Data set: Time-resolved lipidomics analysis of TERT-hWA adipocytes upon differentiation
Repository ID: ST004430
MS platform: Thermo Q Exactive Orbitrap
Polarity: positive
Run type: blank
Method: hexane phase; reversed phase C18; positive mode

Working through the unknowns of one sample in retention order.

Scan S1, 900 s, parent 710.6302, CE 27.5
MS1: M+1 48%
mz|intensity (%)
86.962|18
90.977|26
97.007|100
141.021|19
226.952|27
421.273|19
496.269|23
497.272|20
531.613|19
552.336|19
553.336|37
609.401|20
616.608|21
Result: Best ion formula, uncertain: C43H84NO6+. This scan alone may not settle the call. Some main peaks are unassigned, so the spectrum may be mixed.

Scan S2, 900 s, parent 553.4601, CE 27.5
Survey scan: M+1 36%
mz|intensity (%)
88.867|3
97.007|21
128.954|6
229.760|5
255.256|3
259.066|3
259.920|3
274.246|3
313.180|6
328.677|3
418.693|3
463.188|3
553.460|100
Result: Composition C35H62NaO3+; not identified further. Another ion of the same compound would help confirm this.

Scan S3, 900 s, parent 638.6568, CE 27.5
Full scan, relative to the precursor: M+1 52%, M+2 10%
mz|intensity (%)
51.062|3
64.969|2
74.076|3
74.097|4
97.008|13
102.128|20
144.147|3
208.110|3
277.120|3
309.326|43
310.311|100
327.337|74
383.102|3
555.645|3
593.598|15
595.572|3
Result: Candidate ion formulas, none certain: C40H84N3O2+, score 0.56. If C40H84N3O2+: assigned ions: 593.598 C38H77N2O2+, 327.337 C20H43N2O+, 310.311 C20H40NO+, 309.326 C20H41N2+, 102.128 C6H16N+. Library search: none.

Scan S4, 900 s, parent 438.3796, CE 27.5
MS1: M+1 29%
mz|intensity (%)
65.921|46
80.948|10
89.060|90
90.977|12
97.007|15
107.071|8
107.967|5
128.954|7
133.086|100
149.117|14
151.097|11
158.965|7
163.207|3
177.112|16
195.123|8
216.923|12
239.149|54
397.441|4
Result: Ion C23H52NO6+, likely [M+NH4]+ of C23H48O6; structure open. Class: Organooxygen compounds.
Peak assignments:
  107.071 = C4H11O3+
  149.117 = C7H17O3+
  151.097 = C6H15O4+
  195.123 = C8H19O5+
  239.149 = C10H23O6+
Candidates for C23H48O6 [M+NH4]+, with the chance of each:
  2-[2-[2-[2-(2-tridecoxyethoxy)ethoxy]ethoxy]ethoxy]ethanol, CCCCCCCCCCCCCOCCOCCOCCOCCOCCO (20%)
  CCCCCCCCCCCC(C)OCCOCCOCCOCCOCCO (in silico) (8%)
  none of these (72%)

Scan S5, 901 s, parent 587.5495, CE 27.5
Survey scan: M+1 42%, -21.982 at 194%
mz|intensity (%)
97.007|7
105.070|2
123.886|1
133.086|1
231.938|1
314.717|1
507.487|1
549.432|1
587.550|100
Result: Composition C36H72N2NaO2+; not identified further. Another ion of the same compound would help confirm this.

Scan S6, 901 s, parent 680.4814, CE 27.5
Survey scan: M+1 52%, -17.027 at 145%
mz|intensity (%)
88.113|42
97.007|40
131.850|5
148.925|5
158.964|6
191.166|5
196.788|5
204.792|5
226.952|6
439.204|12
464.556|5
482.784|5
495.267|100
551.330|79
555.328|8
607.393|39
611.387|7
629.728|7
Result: Best ion formula, uncertain: C42H67NO4P+.
Peak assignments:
  439.204 = C26H32O4P+
  495.267 = C30H40O4P+
  551.330 = C34H48O4P+
  607.393 = C38H56O4P+ (loss of C4H11N)

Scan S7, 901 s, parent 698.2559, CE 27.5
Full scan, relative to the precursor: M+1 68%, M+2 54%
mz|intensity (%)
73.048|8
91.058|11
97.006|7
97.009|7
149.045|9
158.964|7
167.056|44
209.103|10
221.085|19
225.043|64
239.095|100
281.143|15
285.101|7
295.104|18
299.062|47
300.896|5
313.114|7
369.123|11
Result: Reads as siloxane background ion.

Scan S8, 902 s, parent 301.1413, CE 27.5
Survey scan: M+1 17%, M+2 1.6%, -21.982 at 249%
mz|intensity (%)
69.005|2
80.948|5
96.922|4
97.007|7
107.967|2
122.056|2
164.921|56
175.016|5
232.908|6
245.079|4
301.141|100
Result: Composition C16H22NaO4+; not identified further. Another ion of the same compound would help confirm this.

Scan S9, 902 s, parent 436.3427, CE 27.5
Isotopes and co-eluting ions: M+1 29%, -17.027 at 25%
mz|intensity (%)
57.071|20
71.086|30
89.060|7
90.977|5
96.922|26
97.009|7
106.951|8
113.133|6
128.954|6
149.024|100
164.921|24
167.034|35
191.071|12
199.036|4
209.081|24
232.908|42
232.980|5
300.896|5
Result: Tentatively Diisononyl phthalate, CC(C)CCCCCCOC(=O)c1ccccc1C(=O)OCCCCCCC(C)C or a related isomer (C26H42O4, [M+NH4]+).
Peak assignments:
  57.071 = C4H9+
  71.086 = C5H11+
  113.133 = C8H17+
  149.024 = C8H5O3+
  167.034 = C8H7O4+
  191.071 = C11H11O3+
  209.081 = C11H13O4+
Candidates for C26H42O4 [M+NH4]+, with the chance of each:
  Diisononyl phthalate, CC(C)CCCCCCOC(=O)c1ccccc1C(=O)OCCCCCCC(C)C (27%)
  3-O-pentadecyl 1-O-propyl benzene-1,3-dicarboxylate, CCCCCCCCCCCCCCCOC(=O)c1cccc(C(=O)OCCC)c1 (3%)
  Dinonyl phthalate, CCCCCCCCCOC(=O)c1ccccc1C(=O)OCCCCCCCCC (3%)
  Octyl decyl phthalate, CCCCCCCCCCOC(=O)c1ccccc1C(=O)OCCCCCCCC (3%)
  none of these (64%)

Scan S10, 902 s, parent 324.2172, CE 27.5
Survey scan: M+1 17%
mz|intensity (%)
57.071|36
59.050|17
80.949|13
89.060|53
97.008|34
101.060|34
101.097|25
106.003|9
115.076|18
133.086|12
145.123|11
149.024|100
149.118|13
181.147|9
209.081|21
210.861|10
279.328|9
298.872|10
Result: Tentatively Dipentyl phthalate, CCCCCOC(=O)c1ccccc1C(=O)OCCCCC or a related isomer (C18H26O4, [M+NH4]+).
Peak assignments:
  57.071 = C4H9+
  59.050 = C3H7O+
  101.060 = C5H9O2+
  101.097 = C6H13O+
  115.076 = C6H11O2+
  145.123 = C8H17O2+
  149.024 = C8H5O3+
  149.118 = C7H17O3+
  209.081 = C11H13O4+

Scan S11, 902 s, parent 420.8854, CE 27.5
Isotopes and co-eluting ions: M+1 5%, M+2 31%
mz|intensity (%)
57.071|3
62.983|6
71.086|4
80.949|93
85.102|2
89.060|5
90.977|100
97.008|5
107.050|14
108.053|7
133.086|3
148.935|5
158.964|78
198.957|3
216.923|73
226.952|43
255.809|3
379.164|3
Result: Reads as inorganic or metal-containing ion.

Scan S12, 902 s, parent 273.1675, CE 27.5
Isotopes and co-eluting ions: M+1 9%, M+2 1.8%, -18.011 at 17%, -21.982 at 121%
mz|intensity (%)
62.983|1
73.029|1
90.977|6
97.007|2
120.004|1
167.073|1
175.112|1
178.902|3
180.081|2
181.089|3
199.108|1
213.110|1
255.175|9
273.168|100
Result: Composition C12H26NaO5+; not identified further. Another ion of the same compound would help confirm this.

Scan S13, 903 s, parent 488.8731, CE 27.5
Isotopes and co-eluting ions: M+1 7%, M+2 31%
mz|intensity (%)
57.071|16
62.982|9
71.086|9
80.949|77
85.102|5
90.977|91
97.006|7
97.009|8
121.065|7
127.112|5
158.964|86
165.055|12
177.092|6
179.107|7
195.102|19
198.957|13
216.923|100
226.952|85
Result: Reads as inorganic or metal-containing ion.

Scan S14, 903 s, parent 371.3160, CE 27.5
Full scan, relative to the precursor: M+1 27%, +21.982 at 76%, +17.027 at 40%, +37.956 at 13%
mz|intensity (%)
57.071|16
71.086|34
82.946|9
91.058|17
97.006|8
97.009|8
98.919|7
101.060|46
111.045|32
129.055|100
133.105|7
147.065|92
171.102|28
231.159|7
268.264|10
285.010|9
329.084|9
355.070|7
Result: Tentatively Di(2-ethylhexyl) adipate, CCCCC(CC)COC(=O)CCCCC(=O)OCC(CC)CCCC (C22H42O4, [M+H]+). Class: Fatty Acyls.
Peak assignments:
  57.071 = C4H9+
  71.086 = C5H11+
  101.060 = C5H9O2+
  111.045 = C6H7O2+
  129.055 = C6H9O3+
  147.065 = C6H11O4+
  171.102 = C9H15O3+
  231.159 = C12H23O4+
Candidates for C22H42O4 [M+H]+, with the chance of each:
  Di(2-ethylhexyl) adipate, CCCCC(CC)COC(=O)CCCCC(=O)OCC(CC)CCCC (67%)
  Dioctyl adipate, CCCCCCCCOC(=O)CCCCC(=O)OCCCCCCCC (8%)
  none of these (25%)

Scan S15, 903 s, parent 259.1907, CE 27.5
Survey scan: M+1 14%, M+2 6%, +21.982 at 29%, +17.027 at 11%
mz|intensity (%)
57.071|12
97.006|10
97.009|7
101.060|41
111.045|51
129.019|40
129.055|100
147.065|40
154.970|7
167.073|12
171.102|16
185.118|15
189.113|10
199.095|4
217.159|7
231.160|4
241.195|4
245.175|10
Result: Ion C14H27O4+, likely [M+H]+ of C14H26O4; structure open. Class: Fatty Acyls.
Peak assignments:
  57.071 = C4H9+
  101.060 = C5H9O2+
  111.045 = C6H7O2+
  129.055 = C6H9O3+
  147.065 = C6H11O4+
  171.102 = C9H15O3+ (loss of C5H12O)
  185.118 = C10H17O3+ (loss of C4H10O)
  189.113 = C9H17O4+ (loss of C5H10)
  245.175 = C13H25O4+ (loss of CH2)
Candidates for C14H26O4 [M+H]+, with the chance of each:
  Diisobutyl adipate, CC(C)COC(=O)CCCCC(=O)OCC(C)C (30%)
  dibutyladipate, CCCCOC(=O)CCCCC(=O)OCCCC (21%)
  none of these (49%)

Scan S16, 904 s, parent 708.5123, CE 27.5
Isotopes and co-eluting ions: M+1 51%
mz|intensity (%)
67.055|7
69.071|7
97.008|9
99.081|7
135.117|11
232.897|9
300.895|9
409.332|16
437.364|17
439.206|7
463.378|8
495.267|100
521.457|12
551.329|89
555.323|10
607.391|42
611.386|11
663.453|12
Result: Low-mass fragments fit 135.117 C10H15+, 99.081 C6H11O+. Candidate ion formulas, none certain: C44H71NO4P+, score 0.35. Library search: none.

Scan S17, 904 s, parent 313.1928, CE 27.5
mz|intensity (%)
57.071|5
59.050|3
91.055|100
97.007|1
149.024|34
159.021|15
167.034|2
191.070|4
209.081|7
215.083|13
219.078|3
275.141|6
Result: Low-mass fragments fit 91.055 C7H7+. Candidate ion formulas, none certain: C17H30O3P+, score 0.31. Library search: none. The spectrum may be mixed.

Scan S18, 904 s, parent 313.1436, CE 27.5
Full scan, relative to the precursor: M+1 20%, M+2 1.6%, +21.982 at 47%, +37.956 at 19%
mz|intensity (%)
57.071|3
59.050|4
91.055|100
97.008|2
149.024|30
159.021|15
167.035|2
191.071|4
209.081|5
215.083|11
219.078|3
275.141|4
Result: [M+H]+ of C19H20O4; probably Benzyl butyl phthalate, CCCCOC(=O)c1ccccc1C(=O)OCc1ccccc1 or a near isomer.
Peak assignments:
  59.050 = C3H7O+
  91.055 = C7H7+
  149.024 = C8H5O3+
  191.071 = C11H11O3+
  209.081 = C11H13O4+
Candidates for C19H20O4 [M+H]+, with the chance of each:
  Benzyl butyl phthalate, CCCCOC(=O)c1ccccc1C(=O)OCc1ccccc1 (83%)
  none of these (17%)

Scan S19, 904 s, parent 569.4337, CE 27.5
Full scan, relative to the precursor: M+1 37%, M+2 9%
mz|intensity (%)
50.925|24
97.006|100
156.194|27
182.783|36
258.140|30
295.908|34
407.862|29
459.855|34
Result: Composition C35H62KO3+; not identified further. Another ion of the same compound would help confirm this. Some main peaks are unassigned, so the spectrum may be mixed.

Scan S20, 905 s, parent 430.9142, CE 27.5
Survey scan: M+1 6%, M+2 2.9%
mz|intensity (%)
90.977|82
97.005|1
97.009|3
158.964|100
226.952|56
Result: Reads as salt cluster ion (C6H6O12Na7+).

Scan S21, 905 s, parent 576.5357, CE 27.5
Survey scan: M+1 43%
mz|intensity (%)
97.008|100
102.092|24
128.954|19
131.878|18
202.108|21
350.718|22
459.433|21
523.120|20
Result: Best ion formula, uncertain: C37H70NO3+. This scan alone may not settle the call. Some main peaks are unassigned, so the spectrum may be mixed.

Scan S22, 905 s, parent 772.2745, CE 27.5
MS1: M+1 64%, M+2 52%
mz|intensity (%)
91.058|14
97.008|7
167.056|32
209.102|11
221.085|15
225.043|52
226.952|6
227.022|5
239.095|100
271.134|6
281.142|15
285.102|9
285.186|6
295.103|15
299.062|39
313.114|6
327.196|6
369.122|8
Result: Reads as siloxane background ion.

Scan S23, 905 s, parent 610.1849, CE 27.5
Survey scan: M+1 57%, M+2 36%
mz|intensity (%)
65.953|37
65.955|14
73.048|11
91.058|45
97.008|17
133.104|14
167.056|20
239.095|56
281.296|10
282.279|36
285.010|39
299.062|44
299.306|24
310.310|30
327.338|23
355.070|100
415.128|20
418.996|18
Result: Reads as siloxane background ion.

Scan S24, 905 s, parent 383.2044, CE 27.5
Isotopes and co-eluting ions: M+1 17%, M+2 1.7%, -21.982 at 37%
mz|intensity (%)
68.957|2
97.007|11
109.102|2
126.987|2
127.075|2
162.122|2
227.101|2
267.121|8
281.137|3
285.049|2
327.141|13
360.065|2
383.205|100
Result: [M+Na]+ of C18H32O7, probably Tributyl citrate, CCCCOC(=O)CC(O)(CC(=O)OCCCC)C(=O)OCCCC. Class: Carboxylic acids and derivatives. This scan alone may not settle the call.
Peak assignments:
  109.102 = C8H13+
  126.987 = CH3O7+
  267.121 = C12H20NaO5+
  281.137 = C13H22NaO5+
  327.141 = C14H24NaO7+ (loss of C4H8)
  383.205 = precursor
Candidates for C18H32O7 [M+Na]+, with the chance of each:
  Tributyl citrate, CCCCOC(=O)CC(O)(CC(=O)OCCCC)C(=O)OCCCC (79%)
  tris(2-methylpropyl) 2-hydroxypropane-1,2,3-tricarboxylate, CC(C)COC(=O)CC(O)(CC(=O)OCC(C)C)C(=O)OCC(C)C (6%)
  none of these (15%)

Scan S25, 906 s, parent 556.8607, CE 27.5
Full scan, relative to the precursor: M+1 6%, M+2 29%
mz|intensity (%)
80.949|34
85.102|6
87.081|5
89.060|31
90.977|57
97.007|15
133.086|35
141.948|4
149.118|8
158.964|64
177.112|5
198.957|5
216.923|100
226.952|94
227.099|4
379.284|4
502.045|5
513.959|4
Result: Reads as inorganic or metal-containing ion.
